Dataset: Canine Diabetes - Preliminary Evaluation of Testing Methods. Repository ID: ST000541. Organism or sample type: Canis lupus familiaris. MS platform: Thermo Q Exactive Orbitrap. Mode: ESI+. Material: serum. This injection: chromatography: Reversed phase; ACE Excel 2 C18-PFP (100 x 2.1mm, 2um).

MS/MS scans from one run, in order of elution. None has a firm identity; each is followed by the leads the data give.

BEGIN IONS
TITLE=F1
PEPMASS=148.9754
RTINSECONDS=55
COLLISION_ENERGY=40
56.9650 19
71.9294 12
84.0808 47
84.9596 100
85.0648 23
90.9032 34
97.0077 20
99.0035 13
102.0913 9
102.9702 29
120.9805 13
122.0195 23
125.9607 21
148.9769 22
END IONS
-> Likely inorganic or metal-containing ion. Estimated probability 0.80.

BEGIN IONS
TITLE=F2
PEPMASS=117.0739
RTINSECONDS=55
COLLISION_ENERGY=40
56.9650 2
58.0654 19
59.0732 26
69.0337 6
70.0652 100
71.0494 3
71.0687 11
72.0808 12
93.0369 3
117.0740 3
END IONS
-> [M+H]+ of C5H9NO2, probably Proline, O=C(O)C1CCCN1. Class: Carboxylic acids and derivatives. What was isolated is the M+1 isotope of that ion. Estimated probability 0.86. The spectrum may be mixed.

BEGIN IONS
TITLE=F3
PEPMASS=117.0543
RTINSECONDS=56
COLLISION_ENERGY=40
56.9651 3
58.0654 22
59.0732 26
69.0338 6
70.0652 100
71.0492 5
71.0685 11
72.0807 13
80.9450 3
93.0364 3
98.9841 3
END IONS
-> Formula: undetermined. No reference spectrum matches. The spectrum may be mixed.

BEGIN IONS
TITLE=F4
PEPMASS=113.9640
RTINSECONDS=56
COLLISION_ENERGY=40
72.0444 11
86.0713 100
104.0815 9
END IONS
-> Likely iron adduct ion: FeC2H4NO+. A better scan would help confirm this. Estimated probability 0.95. The spectrum may be mixed.

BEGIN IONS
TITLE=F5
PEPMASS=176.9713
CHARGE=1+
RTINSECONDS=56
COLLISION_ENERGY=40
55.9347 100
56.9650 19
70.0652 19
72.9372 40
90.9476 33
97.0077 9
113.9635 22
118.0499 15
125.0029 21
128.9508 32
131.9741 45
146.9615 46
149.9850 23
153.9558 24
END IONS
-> Likely inorganic or metal-containing ion. Estimated probability 0.80.

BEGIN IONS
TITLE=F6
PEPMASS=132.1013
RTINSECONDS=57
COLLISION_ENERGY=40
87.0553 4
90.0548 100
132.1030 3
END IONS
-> Composition C6H14NO2+; not identified further. A better scan would help confirm this. Estimated probability 0.98. The spectrum may be mixed.
Assigned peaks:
- m/z 132.1030 C6H14NO2+ (precursor)
- m/z 90.0548 C3H8NO2+ loss of C3H6

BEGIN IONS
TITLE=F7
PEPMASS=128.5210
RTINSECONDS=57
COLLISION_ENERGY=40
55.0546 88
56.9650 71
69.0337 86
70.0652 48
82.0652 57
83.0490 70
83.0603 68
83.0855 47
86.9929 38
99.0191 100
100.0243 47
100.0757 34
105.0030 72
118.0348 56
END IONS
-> Formula: undetermined. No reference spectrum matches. The spectrum may be mixed.

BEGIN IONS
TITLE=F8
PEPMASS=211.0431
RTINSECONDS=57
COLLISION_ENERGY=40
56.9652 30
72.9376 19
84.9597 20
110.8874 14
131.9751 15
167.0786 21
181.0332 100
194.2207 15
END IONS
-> Likely inorganic or metal-containing ion. Estimated probability 0.80.

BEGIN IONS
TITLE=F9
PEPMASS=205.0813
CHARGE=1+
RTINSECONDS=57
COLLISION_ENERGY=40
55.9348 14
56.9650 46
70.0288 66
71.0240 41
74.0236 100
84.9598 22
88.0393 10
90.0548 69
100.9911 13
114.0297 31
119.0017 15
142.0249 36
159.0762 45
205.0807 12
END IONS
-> Mass differences fit CH2O2 to 159.0762. Formula: undetermined. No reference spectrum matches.

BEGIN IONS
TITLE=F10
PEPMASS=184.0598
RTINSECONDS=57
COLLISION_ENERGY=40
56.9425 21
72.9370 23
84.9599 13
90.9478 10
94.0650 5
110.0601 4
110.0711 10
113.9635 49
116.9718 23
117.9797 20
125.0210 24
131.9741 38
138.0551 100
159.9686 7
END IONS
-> Ion formula probably C8H10NO4+. Much of the strong signal is not assigned to this ion. The spectrum may be mixed.

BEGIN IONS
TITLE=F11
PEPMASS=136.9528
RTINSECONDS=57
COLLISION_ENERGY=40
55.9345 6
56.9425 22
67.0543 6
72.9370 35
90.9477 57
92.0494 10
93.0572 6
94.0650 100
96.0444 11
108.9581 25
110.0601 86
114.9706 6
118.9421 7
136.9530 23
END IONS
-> Likely iron adduct ion: FeCH5O4+. Estimated probability 0.97. The spectrum may be mixed.

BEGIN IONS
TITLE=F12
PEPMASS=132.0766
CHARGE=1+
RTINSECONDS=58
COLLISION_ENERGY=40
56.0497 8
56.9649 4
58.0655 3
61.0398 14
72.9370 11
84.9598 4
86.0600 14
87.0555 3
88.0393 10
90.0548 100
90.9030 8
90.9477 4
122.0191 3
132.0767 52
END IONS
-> Likely formula C4H9N3O2 ([M+H]+, ion C4H10N3O2+). A better scan would help confirm this. Estimated probability 0.71.
Assigned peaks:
- m/z 132.0767 C4H10N3O2+ (precursor)
- m/z 90.0548 C3H8NO2+ loss of CH2N2
- m/z 88.0393 C3H6NO2+ loss of CH4N2
- m/z 56.0497 C3H6N+ loss of CH4N2O2

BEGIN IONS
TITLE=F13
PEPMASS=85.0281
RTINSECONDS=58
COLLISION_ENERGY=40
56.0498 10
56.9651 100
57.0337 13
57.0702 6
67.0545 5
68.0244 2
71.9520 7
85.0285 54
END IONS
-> Composition C4H5O2+; not identified further. A better scan would help confirm this. The spectrum may be mixed.

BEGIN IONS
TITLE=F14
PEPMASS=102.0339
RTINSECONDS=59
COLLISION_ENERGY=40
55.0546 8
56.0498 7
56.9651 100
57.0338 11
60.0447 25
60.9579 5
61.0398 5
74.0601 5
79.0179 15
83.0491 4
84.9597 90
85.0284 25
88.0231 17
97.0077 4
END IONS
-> Formula: undetermined. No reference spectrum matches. The spectrum may be mixed.

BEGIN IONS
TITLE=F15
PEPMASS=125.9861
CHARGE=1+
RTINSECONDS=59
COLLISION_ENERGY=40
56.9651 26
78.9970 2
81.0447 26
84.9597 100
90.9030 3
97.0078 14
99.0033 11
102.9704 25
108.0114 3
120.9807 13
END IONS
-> Likely inorganic or metal-containing ion. Estimated probability 0.80.
